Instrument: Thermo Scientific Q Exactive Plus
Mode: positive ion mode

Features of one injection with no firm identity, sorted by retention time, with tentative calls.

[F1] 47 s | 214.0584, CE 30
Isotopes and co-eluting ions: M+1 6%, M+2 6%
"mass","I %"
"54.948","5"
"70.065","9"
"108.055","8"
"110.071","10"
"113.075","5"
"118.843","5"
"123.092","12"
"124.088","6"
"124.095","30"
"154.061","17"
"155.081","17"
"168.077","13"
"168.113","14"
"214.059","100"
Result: The ion is C6H13KN3O3+. Another ion of the same compound would help confirm this.

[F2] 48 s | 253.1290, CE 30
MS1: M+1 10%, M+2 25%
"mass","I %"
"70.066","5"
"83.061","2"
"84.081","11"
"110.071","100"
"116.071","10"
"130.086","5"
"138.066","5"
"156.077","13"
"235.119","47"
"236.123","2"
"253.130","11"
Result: Precursor loses H2O to 235.119. Assigned ions: 235.119 C11H15N4O2+, 156.077 C6H10N3O2+, 110.071 C5H8N3+, 84.081 C5H10N+. Tentatively Histidylproline, NC(Cc1c[nH]cn1)C(=O)N1CCCC1C(=O)O or a related isomer (C11H16N4O3, [M+H]+).
Chance of each structure for C11H16N4O3 [M+H]+: 0.54 Histidylproline, NC(Cc1c[nH]cn1)C(=O)N1CCCC1C(=O)O; 0.03 Pro-His, O=C(O)C(Cc1cnc[nH]1)NC(=O)C1CCCN1; 0.43 none of these

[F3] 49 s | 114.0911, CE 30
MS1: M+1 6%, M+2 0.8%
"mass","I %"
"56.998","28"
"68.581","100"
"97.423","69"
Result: The ion is C6H12NO+. Another ion of the same compound would help confirm this. Much of the strong signal is not assigned to this ion.

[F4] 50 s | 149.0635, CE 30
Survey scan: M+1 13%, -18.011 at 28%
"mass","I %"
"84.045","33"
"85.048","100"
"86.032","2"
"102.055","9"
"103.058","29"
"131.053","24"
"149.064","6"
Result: Precursor loses H2O to 131.053, CH2O2 to 103.058, CH2O2 + H2O to 85.048. The ion is C5H10NO4+. The selected precursor is its M+1 isotope peak.

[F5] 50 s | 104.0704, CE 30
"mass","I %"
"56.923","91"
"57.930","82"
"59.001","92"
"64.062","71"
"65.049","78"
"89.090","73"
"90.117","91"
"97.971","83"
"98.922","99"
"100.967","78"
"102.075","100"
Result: Best ion formula, uncertain: C4H10NO2+. Much of the strong signal is not assigned to this ion. The spectrum may be mixed.

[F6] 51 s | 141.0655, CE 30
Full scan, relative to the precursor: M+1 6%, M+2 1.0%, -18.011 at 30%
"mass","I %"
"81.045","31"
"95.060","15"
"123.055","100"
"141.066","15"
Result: Precursor loses H2O to 123.055, CH2O2 to 95.060, C2H4O2 to 81.045. [M+H]+ of C6H8N2O2; best candidate, uncertain: imidazole propionate, O=C(O)CCc1c[nH]cn1.
Chance of each structure for C6H8N2O2 [M+H]+: 0.53 imidazole propionate, O=C(O)CCc1c[nH]cn1; 0.05 2-(1,2-dihydropyrazin-2-yl)acetic acid, O=C(O)CC1C=NC=CN1; 0.42 none of these

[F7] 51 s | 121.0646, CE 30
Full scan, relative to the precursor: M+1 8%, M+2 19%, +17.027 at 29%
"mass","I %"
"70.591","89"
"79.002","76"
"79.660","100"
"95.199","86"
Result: Best ion formula, uncertain: C8H9O+. Another ion of the same compound would help confirm this. Much of the strong signal is not assigned to this ion.

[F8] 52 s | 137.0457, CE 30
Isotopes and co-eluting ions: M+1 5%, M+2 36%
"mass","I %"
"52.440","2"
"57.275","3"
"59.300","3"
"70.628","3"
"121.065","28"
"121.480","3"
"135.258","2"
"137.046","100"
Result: Best ion formula, uncertain: C5H5N4O+. A better scan would help confirm this.
